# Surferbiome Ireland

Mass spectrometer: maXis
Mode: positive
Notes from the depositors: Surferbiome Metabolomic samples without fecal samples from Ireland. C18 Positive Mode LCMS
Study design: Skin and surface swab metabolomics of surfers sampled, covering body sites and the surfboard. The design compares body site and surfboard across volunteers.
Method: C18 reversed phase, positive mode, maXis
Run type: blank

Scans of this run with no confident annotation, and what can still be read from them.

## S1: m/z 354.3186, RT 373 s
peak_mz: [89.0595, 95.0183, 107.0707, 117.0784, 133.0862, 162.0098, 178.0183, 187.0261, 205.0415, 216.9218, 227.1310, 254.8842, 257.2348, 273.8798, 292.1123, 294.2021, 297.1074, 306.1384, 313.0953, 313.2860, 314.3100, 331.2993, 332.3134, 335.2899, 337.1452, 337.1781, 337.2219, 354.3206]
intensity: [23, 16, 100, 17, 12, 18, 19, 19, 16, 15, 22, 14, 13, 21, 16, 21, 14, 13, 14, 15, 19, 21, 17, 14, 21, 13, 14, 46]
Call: Low-mass fragments fit 133.0862 C6H13O3+, 107.0707 C4H11O3+, 89.0595 C4H9O2+. Often a marker: 89.0595 (polyethylene glycol unit); isomers are possible. No confident formula. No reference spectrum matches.

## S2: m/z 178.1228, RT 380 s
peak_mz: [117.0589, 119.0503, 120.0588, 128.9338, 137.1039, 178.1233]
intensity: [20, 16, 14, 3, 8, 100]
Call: Tentative composition C11H16NO+. This scan alone may not settle the call.

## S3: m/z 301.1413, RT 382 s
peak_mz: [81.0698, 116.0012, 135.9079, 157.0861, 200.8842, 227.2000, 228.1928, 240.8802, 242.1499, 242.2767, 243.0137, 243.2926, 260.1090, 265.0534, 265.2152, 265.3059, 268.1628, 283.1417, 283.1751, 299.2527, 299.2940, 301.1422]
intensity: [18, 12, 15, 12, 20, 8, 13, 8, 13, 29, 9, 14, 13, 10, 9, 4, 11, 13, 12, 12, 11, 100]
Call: Tentative composition C16H22NaO4+. Another ion of the same compound would help confirm this. Some main peaks are unassigned, so the spectrum may be mixed.

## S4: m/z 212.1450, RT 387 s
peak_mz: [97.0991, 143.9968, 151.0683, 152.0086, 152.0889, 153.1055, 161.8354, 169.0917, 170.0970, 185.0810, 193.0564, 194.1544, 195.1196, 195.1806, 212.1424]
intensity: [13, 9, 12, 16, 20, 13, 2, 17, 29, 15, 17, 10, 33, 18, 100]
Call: Mass differences fit C3H6 to 170.0970. Low-mass fragments fit 170.0970 C12H12N+. No confident formula. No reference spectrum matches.

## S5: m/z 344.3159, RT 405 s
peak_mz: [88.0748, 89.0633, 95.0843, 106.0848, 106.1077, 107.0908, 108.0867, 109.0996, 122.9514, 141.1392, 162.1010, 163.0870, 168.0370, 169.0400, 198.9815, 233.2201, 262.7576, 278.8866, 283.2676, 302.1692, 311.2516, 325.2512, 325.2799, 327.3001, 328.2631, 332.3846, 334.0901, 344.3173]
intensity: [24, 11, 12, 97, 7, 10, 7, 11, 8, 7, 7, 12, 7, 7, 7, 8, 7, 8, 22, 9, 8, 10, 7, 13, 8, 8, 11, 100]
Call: Ion C20H42NO3+, likely [M+H]+ of C20H41NO3; structure open.

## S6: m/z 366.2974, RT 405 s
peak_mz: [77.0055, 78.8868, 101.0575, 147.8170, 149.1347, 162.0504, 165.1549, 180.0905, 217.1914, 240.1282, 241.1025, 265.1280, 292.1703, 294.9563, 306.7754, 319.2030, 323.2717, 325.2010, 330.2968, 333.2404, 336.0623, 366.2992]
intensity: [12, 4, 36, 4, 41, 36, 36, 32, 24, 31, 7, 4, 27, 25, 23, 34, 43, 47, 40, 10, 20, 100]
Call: The ion is C20H41NNaO3+. Another ion of the same compound would help confirm this. Some main peaks are unassigned, so the spectrum may be mixed.

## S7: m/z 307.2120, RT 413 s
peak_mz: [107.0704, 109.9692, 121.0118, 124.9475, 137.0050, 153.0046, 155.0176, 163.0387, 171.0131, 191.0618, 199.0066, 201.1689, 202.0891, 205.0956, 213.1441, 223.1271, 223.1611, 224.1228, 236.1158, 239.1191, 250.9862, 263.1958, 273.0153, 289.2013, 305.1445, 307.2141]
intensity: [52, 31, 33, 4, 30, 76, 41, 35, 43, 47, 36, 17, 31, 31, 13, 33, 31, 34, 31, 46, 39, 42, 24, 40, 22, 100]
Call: Mass differences fit H2O to 289.2013. Low-mass fragments fit 107.0704 C4H11O3+. No confident formula. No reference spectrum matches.

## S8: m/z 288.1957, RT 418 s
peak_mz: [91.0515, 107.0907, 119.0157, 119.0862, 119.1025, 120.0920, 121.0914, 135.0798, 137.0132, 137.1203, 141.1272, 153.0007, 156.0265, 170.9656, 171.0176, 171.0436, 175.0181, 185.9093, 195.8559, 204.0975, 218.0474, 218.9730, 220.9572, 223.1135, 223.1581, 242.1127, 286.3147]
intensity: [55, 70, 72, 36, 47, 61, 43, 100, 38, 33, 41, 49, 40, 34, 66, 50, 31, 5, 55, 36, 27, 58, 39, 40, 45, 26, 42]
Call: Tentative composition C18H26NO2+. Some main peaks are unassigned, so the spectrum may be mixed.

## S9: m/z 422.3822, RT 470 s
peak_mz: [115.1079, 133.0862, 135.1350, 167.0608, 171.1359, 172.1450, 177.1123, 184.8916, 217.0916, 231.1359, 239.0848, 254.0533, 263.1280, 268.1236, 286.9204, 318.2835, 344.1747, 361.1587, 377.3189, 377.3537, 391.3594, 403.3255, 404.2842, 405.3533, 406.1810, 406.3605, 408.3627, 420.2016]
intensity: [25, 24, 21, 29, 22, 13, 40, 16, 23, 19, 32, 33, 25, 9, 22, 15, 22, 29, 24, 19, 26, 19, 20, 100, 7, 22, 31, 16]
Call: Tentative composition C23H52NO5+. This scan alone may not settle the call. Some main peaks are unassigned, so the spectrum may be mixed.

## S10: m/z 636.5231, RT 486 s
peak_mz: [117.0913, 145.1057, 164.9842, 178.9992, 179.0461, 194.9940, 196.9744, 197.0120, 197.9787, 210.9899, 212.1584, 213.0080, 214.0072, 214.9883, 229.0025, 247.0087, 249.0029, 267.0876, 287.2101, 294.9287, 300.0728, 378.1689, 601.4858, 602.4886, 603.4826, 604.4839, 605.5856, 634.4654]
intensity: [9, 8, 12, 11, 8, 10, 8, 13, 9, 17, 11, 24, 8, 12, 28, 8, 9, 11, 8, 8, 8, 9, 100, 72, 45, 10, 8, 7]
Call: Mass differences fit H2O + NH3 to 601.4858. Low-mass fragments fit 117.0913 C6H13O2+. No confident formula. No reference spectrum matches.

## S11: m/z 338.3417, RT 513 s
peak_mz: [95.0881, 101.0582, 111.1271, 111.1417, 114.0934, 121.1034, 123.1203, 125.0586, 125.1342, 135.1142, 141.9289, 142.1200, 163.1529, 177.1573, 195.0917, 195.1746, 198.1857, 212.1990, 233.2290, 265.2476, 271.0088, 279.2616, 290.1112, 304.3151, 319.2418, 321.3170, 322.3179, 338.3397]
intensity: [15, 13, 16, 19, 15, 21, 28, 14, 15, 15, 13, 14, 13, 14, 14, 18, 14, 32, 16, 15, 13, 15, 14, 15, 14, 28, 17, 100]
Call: Tentative composition C22H44NO+. Some main peaks are unassigned, so the spectrum may be mixed.

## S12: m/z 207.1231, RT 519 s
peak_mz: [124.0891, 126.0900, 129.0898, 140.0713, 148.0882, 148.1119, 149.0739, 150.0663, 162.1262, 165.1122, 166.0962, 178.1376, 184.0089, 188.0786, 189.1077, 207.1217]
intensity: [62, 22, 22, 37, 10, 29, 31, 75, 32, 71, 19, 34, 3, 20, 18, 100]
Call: Mass differences fit C2H2O to 165.1122. No confident formula. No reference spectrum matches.

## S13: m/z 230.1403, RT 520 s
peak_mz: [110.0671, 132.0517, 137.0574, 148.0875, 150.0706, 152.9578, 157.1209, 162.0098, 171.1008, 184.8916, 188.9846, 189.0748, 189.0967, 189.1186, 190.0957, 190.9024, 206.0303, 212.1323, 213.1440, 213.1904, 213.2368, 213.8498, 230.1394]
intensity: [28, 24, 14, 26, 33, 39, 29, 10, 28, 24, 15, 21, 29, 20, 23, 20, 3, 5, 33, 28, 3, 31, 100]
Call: Tentative composition C12H16N5+. The call may need more than this one scan. Some main peaks are unassigned, so the spectrum may be mixed.
